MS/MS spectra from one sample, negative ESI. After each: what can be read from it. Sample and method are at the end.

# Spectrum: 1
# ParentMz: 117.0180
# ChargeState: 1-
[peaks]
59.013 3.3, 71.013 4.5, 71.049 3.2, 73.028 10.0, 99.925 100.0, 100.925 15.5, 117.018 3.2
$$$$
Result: C4H5O4-; most likely C4H6O4 as [M-H]-. No structure assigned. The spectrum may be mixed. It comes off at 0.1 min. Energy setting: 40.

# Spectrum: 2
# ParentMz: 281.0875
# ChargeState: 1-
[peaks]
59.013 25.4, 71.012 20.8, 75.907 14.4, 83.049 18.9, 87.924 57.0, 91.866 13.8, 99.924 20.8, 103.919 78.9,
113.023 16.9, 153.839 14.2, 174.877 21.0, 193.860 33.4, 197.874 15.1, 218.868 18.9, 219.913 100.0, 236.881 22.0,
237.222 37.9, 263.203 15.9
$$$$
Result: No formula scored well. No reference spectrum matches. The spectrum may be mixed. It comes off at 0.1 min. Energy setting: 40.

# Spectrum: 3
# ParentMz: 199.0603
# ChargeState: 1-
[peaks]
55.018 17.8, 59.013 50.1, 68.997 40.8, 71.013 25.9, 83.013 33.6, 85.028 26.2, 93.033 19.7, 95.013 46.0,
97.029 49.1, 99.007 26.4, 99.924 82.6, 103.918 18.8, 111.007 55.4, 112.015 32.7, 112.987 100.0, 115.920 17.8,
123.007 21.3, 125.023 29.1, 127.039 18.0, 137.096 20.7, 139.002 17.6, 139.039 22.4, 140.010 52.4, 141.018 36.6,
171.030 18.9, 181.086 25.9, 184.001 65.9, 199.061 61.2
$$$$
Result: Ion formula probably C9H11O5-. The spectrum may be mixed. It comes off at 0.1 min. Energy setting: 40.
Peaks: 199.061 C9H11O5- (precursor); 141.018 C6H5O4- (C3H6O lost); 140.010 C6H4O4-•; 139.039 C7H7O3- (C2H4O2 lost); 127.039 C6H7O3- (C3H4O2 lost); 125.023 C6H5O3- (C3H6O2 lost); 112.987 C4HO4- (C5H10O lost); 112.015 C5H4O3-•; 111.007 C5H3O3- (C4H8O2 lost); 99.007 C4H3O3- (C5H8O2 lost); 97.029 C5H5O2- (C4H6O3 lost); 95.013 C5H3O2- (C4H8O3 lost); 93.033 C6H5O- (C3H6O4 lost); 85.028 C4H5O2- (C5H6O3 lost); 83.013 C4H3O2- (C5H8O3 lost); 71.013 C3H3O2- (C6H8O3 lost); 68.997 C3HO2- (C6H10O3 lost); 59.013 C2H3O2- (C7H8O3 lost); 55.018 C3H3O- (C6H8O4 lost)

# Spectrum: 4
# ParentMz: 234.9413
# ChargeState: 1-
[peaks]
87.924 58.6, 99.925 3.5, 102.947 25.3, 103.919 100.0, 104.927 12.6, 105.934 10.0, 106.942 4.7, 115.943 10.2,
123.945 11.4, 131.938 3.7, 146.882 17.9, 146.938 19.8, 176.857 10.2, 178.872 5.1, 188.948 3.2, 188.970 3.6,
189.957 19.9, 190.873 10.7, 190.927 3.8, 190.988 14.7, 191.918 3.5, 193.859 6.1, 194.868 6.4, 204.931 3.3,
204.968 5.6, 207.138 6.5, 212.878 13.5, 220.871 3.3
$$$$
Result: Likely inorganic or metal-containing ion. The spectrum may be mixed. It comes off at 0.2 min. Energy setting: 40.

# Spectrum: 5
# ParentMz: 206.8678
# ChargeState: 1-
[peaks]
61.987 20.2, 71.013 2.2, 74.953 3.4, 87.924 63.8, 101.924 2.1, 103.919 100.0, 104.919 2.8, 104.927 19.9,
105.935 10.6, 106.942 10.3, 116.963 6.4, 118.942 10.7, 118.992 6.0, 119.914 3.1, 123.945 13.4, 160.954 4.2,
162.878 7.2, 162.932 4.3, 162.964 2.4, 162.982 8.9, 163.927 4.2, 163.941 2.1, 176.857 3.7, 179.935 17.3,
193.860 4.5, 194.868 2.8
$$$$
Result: Likely inorganic or metal-containing ion. The spectrum may be mixed. It comes off at 0.2 min. Energy setting: 40.

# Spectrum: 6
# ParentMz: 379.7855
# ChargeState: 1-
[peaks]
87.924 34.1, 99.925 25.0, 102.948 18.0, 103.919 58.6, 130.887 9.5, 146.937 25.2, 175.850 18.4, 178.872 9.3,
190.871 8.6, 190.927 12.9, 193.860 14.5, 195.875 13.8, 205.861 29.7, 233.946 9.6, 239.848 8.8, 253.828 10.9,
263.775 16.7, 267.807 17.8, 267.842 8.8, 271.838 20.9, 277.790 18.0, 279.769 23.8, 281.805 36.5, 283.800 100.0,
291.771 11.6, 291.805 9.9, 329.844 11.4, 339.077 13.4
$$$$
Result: Likely inorganic or metal-containing ion. The spectrum may be mixed. It comes off at 0.2 min. Energy setting: 40.

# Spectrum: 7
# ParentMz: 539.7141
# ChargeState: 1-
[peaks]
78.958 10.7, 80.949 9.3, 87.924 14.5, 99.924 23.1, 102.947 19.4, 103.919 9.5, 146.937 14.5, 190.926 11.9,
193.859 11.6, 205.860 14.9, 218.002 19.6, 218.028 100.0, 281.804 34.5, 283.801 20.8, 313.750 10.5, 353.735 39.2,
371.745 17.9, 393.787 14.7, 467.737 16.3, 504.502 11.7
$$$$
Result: Likely inorganic or metal-containing ion. It comes off at 0.2 min. Energy setting: 40.

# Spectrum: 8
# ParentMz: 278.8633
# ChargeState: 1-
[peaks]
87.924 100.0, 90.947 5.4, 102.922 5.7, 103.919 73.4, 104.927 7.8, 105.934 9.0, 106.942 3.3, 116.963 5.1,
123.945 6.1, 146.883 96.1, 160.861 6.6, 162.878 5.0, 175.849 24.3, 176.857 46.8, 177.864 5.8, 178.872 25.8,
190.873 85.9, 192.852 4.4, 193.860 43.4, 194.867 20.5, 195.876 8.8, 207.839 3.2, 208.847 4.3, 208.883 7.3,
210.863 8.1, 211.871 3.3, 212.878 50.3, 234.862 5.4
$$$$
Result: Likely inorganic or metal-containing ion. The spectrum may be mixed. It comes off at 0.2 min. Energy setting: 40.

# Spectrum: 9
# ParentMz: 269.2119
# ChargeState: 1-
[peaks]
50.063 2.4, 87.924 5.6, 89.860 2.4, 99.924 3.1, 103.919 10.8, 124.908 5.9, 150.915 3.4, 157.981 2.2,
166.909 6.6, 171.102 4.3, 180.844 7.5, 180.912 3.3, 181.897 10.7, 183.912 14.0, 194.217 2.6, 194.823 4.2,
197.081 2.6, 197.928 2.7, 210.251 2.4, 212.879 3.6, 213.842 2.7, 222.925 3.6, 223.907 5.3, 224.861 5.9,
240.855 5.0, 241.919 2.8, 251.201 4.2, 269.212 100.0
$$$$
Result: Ion formula probably C16H29O3-. The spectrum may be mixed. It comes off at 0.3 min. Energy setting: 40.

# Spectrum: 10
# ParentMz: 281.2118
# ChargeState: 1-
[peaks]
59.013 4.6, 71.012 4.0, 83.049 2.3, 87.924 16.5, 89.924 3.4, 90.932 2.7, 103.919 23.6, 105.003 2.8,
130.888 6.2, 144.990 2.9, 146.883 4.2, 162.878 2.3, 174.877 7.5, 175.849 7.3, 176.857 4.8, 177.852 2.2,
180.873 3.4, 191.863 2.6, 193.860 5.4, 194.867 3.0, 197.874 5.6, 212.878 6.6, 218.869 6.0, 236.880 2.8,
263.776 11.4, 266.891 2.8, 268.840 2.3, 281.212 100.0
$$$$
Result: Ion formula probably C17H29O3-. A better scan would help confirm this. The spectrum may be mixed. It comes off at 0.3 min. Energy setting: 40.

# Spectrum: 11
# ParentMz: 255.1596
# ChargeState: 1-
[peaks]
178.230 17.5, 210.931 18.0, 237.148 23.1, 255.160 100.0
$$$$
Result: Ion formula probably C14H23O4-. The spectrum may be mixed. It comes off at 0.4 min. Energy setting: 40.

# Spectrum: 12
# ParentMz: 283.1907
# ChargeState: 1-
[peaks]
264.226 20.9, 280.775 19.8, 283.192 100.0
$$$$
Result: Ion formula probably C16H27O4-. A better scan would help confirm this. The spectrum may be mixed. It comes off at 0.4 min. Energy setting: 40.

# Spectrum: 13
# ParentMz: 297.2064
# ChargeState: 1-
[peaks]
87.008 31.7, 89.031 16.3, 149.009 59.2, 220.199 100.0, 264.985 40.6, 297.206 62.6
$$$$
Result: Ion formula probably C17H29O4-. The spectrum may be mixed. It comes off at 0.4 min. Energy setting: 40.

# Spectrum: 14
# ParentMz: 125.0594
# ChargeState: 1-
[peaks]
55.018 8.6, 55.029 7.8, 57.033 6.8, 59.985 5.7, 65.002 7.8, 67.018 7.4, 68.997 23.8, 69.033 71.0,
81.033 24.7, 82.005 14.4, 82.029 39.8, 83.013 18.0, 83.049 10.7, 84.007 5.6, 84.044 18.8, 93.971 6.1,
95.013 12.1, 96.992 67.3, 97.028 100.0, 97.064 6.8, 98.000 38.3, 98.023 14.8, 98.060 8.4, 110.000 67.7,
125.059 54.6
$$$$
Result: Losses from the precursor: C2H4 to 97.028. No formula scored well. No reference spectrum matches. The spectrum may be mixed. It comes off at 0.4 min. Energy setting: 40.

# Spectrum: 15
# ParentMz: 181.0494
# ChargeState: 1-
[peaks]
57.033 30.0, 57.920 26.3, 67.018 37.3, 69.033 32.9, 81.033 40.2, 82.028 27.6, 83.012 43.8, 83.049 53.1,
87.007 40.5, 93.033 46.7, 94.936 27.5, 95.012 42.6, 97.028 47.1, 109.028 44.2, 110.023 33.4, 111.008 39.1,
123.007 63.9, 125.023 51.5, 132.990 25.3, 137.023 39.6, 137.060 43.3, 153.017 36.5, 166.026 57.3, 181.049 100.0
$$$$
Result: Ion formula probably C9H9O4-. The spectrum may be mixed. It comes off at 0.4 min. Energy setting: 40.
Peaks: 181.049 C9H9O4- (precursor); 166.026 C8H6O4-•; 137.060 C8H9O2- (CO2 lost); 137.023 C7H5O3- (C2H4O lost); 125.023 C6H5O3- (C3H4O lost); 111.008 C5H3O3- (C4H6O lost); 109.028 C6H5O2- (C3H4O2 lost); 97.028 C5H5O2- (C4H4O2 lost); 83.049 C5H7O- (C4H2O3 lost); 81.033 C5H5O- (C4H4O3 lost); 67.018 C4H3O- (C5H6O3 lost)

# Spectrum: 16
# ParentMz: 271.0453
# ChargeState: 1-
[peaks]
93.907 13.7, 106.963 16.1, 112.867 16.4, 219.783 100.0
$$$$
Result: Likely inorganic or metal-containing ion. The spectrum may be mixed. It comes off at 0.4 min. Energy setting: 40.

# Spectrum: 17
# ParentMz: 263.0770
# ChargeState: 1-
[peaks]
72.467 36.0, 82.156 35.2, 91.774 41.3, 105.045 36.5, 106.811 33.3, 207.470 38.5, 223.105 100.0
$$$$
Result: Ion formula probably C10H15O8-. Another ion of the same compound would help confirm this. Some main peaks are unassigned, so the spectrum may be mixed. The spectrum may be mixed. It comes off at 0.4 min. Energy setting: 40.

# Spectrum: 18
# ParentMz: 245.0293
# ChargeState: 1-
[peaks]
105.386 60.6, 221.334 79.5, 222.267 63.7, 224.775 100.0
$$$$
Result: Ion formula probably C9H9O8-. Another ion of the same compound would help confirm this. Some main peaks are unassigned, so the spectrum may be mixed. The spectrum may be mixed. It comes off at 0.5 min. Energy setting: 40.

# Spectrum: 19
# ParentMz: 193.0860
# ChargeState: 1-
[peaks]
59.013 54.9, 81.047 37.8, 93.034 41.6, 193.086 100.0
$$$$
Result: C11H13O3-; most likely C11H14O3 as [M-H]-. No structure assigned. The spectrum may be mixed. It comes off at 0.5 min. Energy setting: 40.
Peaks: 193.086 C11H13O3- (precursor); 93.034 C6H5O- (C5H8O2 lost); 59.013 C2H3O2- (C9H10O lost)

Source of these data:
Sample origin: Edwardsiella tarda
Acquired on: Agilent 6470A
Preparation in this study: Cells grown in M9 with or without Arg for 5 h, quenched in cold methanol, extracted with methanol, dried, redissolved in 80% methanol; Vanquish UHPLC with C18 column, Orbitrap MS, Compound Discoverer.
Material: Bacterial cells
Time: 5 h
Medium: M9 minimal medium
Treatment: control (no arginine)
Strain: ATCC 15947
Title: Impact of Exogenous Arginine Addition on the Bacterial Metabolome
